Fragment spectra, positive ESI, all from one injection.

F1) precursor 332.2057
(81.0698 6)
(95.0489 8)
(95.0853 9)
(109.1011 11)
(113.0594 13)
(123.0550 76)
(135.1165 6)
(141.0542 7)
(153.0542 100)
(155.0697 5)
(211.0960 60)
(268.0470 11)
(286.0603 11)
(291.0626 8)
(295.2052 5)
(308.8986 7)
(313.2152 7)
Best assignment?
Best ion formula, uncertain: C16H30NO6+. This scan alone may not settle the call. Much of the strong signal is not assigned to this ion. Retention 53 s.

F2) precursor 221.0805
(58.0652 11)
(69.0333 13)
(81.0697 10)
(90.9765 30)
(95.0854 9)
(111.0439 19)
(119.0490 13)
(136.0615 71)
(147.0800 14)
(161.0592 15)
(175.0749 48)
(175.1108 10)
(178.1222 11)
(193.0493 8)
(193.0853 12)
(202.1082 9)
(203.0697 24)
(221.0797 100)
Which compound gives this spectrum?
The ion is C12H13O4+. Estimated probability 1.00. Retention 54 s.
Peak assignments: 69.0333 = C4H5O+ loss of C8H8O3 | 81.0697 = C6H9+ loss of C6H4O4 | 111.0439 = C6H7O2+ loss of C6H6O2 | 119.0490 = C8H7O+ loss of C4H6O3 | 147.0800 = C10H11O+ loss of C2H2O3 | 161.0592 = C10H9O2+ loss of C2H4O2 | 175.0749 = C11H11O2+ loss of CH2O2 | 193.0493 = C10H9O4+ loss of C2H4 | 193.0853 = C11H13O3+ loss of CO | 203.0697 = C12H11O3+ loss of H2O | 221.0797 = precursor

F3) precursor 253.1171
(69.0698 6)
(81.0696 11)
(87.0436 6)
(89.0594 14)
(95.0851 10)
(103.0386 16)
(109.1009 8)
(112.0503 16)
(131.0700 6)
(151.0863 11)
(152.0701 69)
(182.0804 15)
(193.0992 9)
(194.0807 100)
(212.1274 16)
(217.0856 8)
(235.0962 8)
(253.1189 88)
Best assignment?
Likely formula C12H16N2O4 ([M+H]+, ion C12H17N2O4+). Estimated probability 0.89. Retention 54 s.
Peak assignments: 69.0698 = C5H9+ loss of C7H8N2O4 | 81.0696 = C6H9+ loss of C6H8N2O4 | 87.0436 = C4H7O2+ loss of C8H10N2O2 | 89.0594 = C4H9O2+ loss of C8H8N2O2 | 95.0851 = C7H11+ loss of C5H6N2O4 | 103.0386 = C4H7O3+ loss of C8H10N2O | 109.1009 = C8H13+ loss of C4H4N2O4 | 131.0700 = C6H11O3+ loss of C6H6N2O | 151.0863 = C8H11N2O+ loss of C4H6O3 | 152.0701 = C8H10NO2+ loss of C4H7NO2 | 182.0804 = C9H12NO3+ loss of C3H5NO | 194.0807 = C10H12NO3+ loss of C2H5NO | 253.1189 = precursor
Candidates for C12H16N2O4 [M+H]+, with the chance of each: CC(=O)NCc1c(COC(C)=O)cnc(C)c1O (in silico) 9% | N-[[3-(acetamidomethoxy)phenoxy]methyl]acetamide, CC(=O)NCOc1cccc(OCNC(C)=O)c1 4% | COC(=O)C1(NC(C)=O)CC(C)C(C)=C(C#N)O1 3% | none of these 84%

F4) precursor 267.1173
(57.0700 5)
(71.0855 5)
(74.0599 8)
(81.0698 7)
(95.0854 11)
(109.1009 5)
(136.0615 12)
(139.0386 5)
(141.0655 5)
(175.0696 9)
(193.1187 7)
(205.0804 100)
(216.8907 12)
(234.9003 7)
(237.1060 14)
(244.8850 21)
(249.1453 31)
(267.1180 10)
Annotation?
Best ion formula, uncertain: C8H16N6NaO3+. This scan alone may not settle the call. Estimated probability 0.73. Retention 55 s.
Peak assignments: 57.0700 = C4H9+ | 74.0599 = C3H8NO+ loss of C5H8N5NaO2 | 136.0615 = C5H6N5+ loss of C3H10NNaO3 | 141.0655 = C6H9N2O2+ loss of C2H7N4NaO | 193.1187 = C8H13N6+ loss of H3NaO3 | 205.0804 = C6H10N6NaO+ loss of C2H6O2 | 237.1060 = C7H14N6NaO2+ loss of CH2O | 267.1180 = precursor
Candidates for C8H16N6O3 [M+Na]+, with the chance of each: COCN(COC)c1nc(N)nc(NCO)n1 29% | COCNc1nc(NCO)nc(NCOC)n1 6% | COCNc1nc(N)nc(N(CO)COC)n1 3% | none of these 62%

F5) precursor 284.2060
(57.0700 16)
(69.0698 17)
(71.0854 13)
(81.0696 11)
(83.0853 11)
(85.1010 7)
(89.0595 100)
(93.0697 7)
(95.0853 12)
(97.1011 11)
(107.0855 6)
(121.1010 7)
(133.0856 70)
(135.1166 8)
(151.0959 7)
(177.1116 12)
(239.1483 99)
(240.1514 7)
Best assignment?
Likely formula C12H26O6 ([M+NH4]+, ion C12H30NO6+). Estimated probability 0.86. Retention 55 s.
Peak assignments: 57.0700 = C4H9+ | 69.0698 = C5H9+ | 71.0854 = C5H11+ | 81.0696 = C6H9+ | 83.0853 = C6H11+ | 85.1010 = C6H13+ loss of C6H17NO6 | 89.0595 = C4H9O2+ loss of C8H21NO4 | 93.0697 = C7H9+ loss of C5H21NO6 | 95.0853 = C7H11+ loss of C5H19NO6 | 97.1011 = C7H13+ loss of C5H17NO6 | 107.0855 = C8H11+ loss of C4H19NO6 | 133.0856 = C6H13O3+ loss of C6H17NO3 | 135.1166 = C10H15+ loss of C2H15NO6 | 151.0959 = C6H15O4+ loss of C6H15NO2 | 239.1483 = C10H23O6+ loss of C2H7N
Candidates for C12H26O6 [M+NH4]+, with the chance of each: 3,6,9,12,15-Pentaoxaheptadecan-1-ol, CCOCCOCCOCCOCCOCCO 11% | none of these 89%

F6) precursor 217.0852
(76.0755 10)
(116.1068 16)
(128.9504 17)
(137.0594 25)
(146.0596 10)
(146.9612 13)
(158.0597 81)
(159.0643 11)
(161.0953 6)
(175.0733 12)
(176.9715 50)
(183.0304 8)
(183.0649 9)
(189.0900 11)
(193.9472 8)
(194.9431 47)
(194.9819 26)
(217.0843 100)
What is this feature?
The ion is C13H13O3+. Another ion of the same compound would help confirm this. Much of the strong signal is not assigned to this ion. Retention 55 s.

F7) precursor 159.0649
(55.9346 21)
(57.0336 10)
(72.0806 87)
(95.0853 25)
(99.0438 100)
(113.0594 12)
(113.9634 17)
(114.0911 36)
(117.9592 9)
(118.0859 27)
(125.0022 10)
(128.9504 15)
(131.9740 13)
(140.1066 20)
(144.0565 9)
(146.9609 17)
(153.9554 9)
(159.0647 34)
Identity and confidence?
Likely formula C7H10O4 ([M+H]+, ion C7H11O4+). Retention 56 s.

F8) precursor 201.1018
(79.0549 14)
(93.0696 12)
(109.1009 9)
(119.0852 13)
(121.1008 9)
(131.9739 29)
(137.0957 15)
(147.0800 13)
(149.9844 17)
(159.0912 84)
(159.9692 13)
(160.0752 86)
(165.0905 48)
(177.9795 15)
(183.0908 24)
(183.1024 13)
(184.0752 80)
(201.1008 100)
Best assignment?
Neutral losses: NH3 to 184.0752, H2O to 183.0908, C2H2O to 159.0912. Candidate ion formulas, none certain: C12H13N2O+ 0.94. The first would be C12H12N2O as [M+H]+. If C12H13N2O+: fragments: 184.0752 C12H10NO+, 183.0908 C12H11N2+, 160.0752 C10H10NO+, 159.0912 C10H11N2+, 147.0800 C10H11O+, 119.0852 C9H11+, 93.0696 C7H9+, 79.0549 C6H7+. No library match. Retention 57 s.

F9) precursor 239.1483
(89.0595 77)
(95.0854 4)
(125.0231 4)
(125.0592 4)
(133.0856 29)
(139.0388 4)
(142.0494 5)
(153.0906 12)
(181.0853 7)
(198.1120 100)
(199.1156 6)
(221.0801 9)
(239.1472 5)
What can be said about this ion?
Best ion formula, uncertain: C10H23O6+. Estimated probability 0.89. Retention 58 s.
Peak assignments: 89.0595 = C4H9O2+ loss of C6H14O4 | 95.0854 = C7H11+ loss of C3H12O6 | 125.0592 = C7H9O2+ loss of C3H14O4 | 133.0856 = C6H13O3+ loss of C4H10O3 | 153.0906 = C9H13O2+ loss of CH10O4 | 239.1472 = precursor

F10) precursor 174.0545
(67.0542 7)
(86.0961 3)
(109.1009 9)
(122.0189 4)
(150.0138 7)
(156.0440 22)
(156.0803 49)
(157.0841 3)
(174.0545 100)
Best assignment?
Likely formula C10H7NO2 ([M+H]+, ion C10H8NO2+). Retention 58 s.

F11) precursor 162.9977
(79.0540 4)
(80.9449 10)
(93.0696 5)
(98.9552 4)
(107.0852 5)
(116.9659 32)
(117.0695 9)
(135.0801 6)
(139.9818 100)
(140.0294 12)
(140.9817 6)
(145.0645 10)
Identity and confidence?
Formula: undetermined. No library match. Retention 60 s.

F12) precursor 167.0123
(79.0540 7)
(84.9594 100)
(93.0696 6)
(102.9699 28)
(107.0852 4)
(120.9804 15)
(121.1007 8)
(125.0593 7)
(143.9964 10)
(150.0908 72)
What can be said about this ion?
Reads as calcium adduct ion (CaC5H7N2O2+). This scan alone may not settle the call. Estimated probability 0.87. Retention 62 s.

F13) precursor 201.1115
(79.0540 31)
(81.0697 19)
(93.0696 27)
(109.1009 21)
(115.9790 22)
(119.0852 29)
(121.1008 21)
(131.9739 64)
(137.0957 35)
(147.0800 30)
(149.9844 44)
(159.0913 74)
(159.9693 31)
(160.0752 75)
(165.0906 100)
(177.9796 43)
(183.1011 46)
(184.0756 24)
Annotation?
Likely formula C10H16O4 ([M+H]+, ion C10H17O4+). Retention 63 s.

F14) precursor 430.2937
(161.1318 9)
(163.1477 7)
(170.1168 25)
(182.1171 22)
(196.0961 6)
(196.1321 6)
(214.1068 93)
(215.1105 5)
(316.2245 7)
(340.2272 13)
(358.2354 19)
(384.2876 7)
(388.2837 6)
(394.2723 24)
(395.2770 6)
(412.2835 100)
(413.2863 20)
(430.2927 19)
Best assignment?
Likely CCC(C)c1c(O)c(C(=O)C2C3C(C)CC(C)CC3C=CC2C2(C)OC2C)c(O)n1C (C26H39NO4, [M+H]+). Estimated probability 0.74. Retention 63 s.
Peak assignments: 161.1318 = C12H17+ | 163.1477 = C12H19+ | 170.1168 = C9H16NO2+ (*c1c(O)c(C(C)CC)n(C)c1O) | 182.1171 = C10H16NO2+ | 196.0961 = C10H14NO3+ (*C(=O)c1c(O)c(C(C)CC)n(C)c1O) | 196.1321 = C11H18NO2+ | 214.1068 = C10H16NO4+ | 340.2272 = C22H30NO2+ loss of C4H10O2 | 358.2354 = C22H32NO3+ (*C1C=CC2CC(C)CC(C)C2C1C(=O)c1c(O)c(C(C)CC)n(C)c1O) | 384.2876 = C25H38NO2+ loss of CH2O2 | 388.2837 = C24H38NO3+ loss of C2H2O | 394.2723 = C26H36NO2+ loss of 2 H2O | 412.2835 = C26H38NO3+ loss of H2O | 430.2927 = precursor
Candidates for C26H39NO4 [M+H]+, with the chance of each: CCC(C)c1c(O)c(C(=O)C2C3C(C)CC(C)CC3C=CC2C2(C)OC2C)c(O)n1C 74% | C=C(C(C)O)C1C=CC2CC(C)CC(C)C2C1C(O)=C1C(=O)C(C(C)CC)N(C)C1=O 8% | CC1=CC2CC(C)CC(C)C2C(C(=O)C2=C(O)C(C(C)C)N(C)C2=O)C1C1(C)OC1C 3% | none of these 15%

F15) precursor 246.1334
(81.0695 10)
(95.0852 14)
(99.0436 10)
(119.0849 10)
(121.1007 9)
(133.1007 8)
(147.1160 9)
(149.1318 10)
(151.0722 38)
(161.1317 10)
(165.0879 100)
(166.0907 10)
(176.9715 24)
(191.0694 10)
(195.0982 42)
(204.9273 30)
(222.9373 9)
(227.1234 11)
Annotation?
Small ions: 99.0436 C5H7O2+, 95.0852 C7H11+, 81.0695 C6H9+. Formula: undetermined. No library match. Retention 65 s.

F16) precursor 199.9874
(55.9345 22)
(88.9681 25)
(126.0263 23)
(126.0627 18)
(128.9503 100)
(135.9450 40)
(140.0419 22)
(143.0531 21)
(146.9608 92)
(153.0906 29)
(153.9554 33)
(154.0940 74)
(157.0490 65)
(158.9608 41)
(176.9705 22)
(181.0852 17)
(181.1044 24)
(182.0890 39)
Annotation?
Reads as iron adduct ion (FeC5H8N2O3+). This scan alone may not settle the call. Estimated probability 0.92. Retention 65 s.

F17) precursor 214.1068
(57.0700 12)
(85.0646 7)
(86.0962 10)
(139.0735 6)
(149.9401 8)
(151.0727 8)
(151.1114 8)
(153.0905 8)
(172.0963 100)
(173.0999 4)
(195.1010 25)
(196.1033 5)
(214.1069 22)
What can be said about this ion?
Likely formula C10H15NO4 ([M+H]+, ion C10H16NO4+). Estimated probability 0.75. Retention 65 s.
Peak assignments: 57.0700 = C4H9+ loss of C6H7NO4 | 85.0646 = C5H9O+ loss of C5H7NO3 | 86.0962 = C5H12N+ loss of C5H4O4 | 153.0905 = C9H13O2+ loss of CH3NO2 | 172.0963 = C8H14NO3+ loss of C2H2O | 214.1069 = precursor

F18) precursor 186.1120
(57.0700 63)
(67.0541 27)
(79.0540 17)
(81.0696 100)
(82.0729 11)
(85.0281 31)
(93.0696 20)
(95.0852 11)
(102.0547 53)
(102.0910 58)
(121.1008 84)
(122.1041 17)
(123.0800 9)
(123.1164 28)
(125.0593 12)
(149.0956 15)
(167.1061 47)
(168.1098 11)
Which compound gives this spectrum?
Likely formula C9H15NO3 ([M+H]+, ion C9H16NO3+). This scan alone may not settle the call. Estimated probability 0.77. Retention 67 s.
Peak assignments: 57.0700 = C4H9+ loss of C5H7NO3 | 67.0541 = C5H7+ loss of C4H9NO3 | 79.0540 = C6H7+ loss of C3H9NO3 | 81.0696 = C6H9+ loss of C3H7NO3 | 85.0281 = C4H5O2+ loss of C5H11NO | 93.0696 = C7H9+ loss of C2H7NO3 | 95.0852 = C7H11+ loss of C2H5NO3 | 102.0547 = C4H8NO2+ loss of C5H8O | 102.0910 = C5H12NO+ loss of C4H4O2 | 123.0800 = C8H11O+ loss of CH5NO2 | 125.0593 = C7H9O2+ loss of C2H7NO
Candidates for C9H15NO3 [M+H]+, with the chance of each: CC(=O)CC(=O)NC(=O)CC(C)C (in silico) 6% | 2-methyl-N-(3-oxobutanoyl)butanamide, CCC(C)C(=O)NC(=O)CC(C)=O 5% | N-(3-oxobutanoyl)pentanamide, CCCCC(=O)NC(=O)CC(C)=O 4% | none of these 85%

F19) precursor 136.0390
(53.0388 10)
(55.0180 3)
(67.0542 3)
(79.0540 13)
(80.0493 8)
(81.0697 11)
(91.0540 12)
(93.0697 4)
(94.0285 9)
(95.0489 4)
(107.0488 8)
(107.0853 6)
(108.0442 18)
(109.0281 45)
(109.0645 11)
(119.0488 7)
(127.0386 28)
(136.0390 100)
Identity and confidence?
The ion is C7H6NO2+. Retention 68 s.

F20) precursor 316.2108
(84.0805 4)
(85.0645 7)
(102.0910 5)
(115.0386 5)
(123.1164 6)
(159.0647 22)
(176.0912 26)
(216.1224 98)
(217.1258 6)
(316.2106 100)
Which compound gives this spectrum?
Tentatively COC(=O)CCC(=O)OCCN1C(C)(C)CC(O)CC1(C)C (C16H29NO5, [M+H]+). Estimated probability 0.66. Retention 68 s.
Peak assignments: 84.0805 = C5H10N+ | 85.0645 = C5H9O+ | 102.0910 = C5H12NO+ | 115.0386 = C5H7O3+ | 123.1164 = C9H15+ loss of C7H15NO5 | 159.0647 = C7H11O4+ loss of C9H19NO | 176.0912 = C7H14NO4+ loss of C9H16O | 216.1224 = C10H18NO4+ loss of C6H12O | 316.2106 = precursor
Candidates for C16H29NO5 [M+H]+, with the chance of each: COC(=O)CCC(=O)OCCN1C(C)(C)CC(O)CC1(C)C 66% | C=C(CC(=O)OC)OOCCN1C(C)(C)CC(O)CC1(C)C 6% | COC(=O)CCC(=O)OCCN1C(C)(C)CCC(O)C1(C)C 3% | none of these 25%

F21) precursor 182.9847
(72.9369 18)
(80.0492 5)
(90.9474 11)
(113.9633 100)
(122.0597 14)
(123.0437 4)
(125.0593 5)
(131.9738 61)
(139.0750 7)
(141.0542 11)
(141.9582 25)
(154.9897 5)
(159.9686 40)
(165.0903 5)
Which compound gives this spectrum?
Reads as inorganic or metal-containing ion. Estimated probability 0.80. Retention 69 s.

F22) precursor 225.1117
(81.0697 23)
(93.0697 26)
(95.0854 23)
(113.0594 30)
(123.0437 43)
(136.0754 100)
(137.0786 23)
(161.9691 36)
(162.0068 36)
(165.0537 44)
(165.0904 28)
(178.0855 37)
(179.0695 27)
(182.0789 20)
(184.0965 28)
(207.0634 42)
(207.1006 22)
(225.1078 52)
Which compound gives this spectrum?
Neutral losses: H2O to 207.1006, C2H6O to 179.0695, C2H4O2 to 165.0904, C5H8O4 to 93.0697. Small ions: 123.0437 C7H7O2+, 113.0594 C6H9O2+, 95.0854 C7H11+, 93.0697 C7H9+, 81.0697 C6H9+. Formula: undetermined. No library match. Retention 69 s.

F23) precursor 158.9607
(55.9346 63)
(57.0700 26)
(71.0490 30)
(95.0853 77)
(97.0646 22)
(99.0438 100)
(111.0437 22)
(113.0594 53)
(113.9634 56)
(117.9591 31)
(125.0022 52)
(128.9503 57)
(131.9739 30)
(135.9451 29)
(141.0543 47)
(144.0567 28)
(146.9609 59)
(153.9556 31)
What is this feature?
Reads as iron adduct ion (FeC3H5NO3+). Estimated probability 0.97. Retention 70 s.

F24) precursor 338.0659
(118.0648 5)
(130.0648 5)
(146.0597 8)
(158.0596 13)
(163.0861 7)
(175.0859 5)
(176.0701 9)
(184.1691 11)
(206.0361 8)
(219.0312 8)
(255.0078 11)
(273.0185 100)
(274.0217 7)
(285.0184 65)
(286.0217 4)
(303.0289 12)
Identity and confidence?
Likely formula C12H14Cl2N2O4 ([M+NH4]+, ion C12H18Cl2N3O4+). Likely class: Benzene and substituted derivatives. Estimated probability 0.86. Retention 70 s.
Peak assignments: 118.0648 = C8H8N+ | 130.0648 = C9H8N+ | 146.0597 = C9H8NO+ loss of C3H10Cl2N2O3 | 158.0596 = C10H8NO+ loss of C2H10Cl2N2O3 | 163.0861 = C9H11N2O+ loss of C3H7Cl2NO3 | 175.0859 = C10H11N2O+ loss of C2H7Cl2NO3 | 176.0701 = C10H10NO2+ loss of C2H8Cl2N2O2 | 206.0361 = C11H9ClNO+ loss of CH9ClN2O3 | 219.0312 = C11H8ClN2O+ loss of CH10ClNO3 | 255.0078 = C11H9Cl2N2O+ loss of CH9NO3 | 273.0185 = C11H11Cl2N2O2+ loss of CH7NO2 | 285.0184 = C12H11Cl2N2O2+ loss of 2 H2O + NH3 | 303.0289 = C12H13Cl2N2O3+ loss of H2O + NH3
Candidates for C12H14Cl2N2O4 [M+NH4]+, with the chance of each: NC(=O)c1ccc(C(O)C(CO)NC(=O)C(Cl)Cl)cc1 18% | O=CNc1ccc(C(O)C(CO)NC(=O)C(Cl)Cl)cc1 (in silico) 12% | none of these 70%

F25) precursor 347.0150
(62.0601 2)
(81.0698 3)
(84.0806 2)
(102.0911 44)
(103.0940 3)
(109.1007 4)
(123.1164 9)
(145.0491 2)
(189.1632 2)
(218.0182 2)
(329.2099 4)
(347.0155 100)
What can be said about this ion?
Small ions: 145.0491 C6H9O4+, 123.1164 C9H15+, 109.1007 C8H13+, 102.0911 C5H12NO+, 81.0698 C6H9+. Formula: undetermined. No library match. Retention 72 s.

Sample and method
Source: Alternaria
Acquired on: Q Exactive
Study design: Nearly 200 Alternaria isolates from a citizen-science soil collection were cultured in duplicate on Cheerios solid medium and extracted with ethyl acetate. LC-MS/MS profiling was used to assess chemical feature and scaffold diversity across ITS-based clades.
Material: fungal culture extract
Method: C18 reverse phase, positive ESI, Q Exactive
Time: 3 weeks
Extract: ethyl acetate
Study: Chemical and Genetic Fungal Diversity
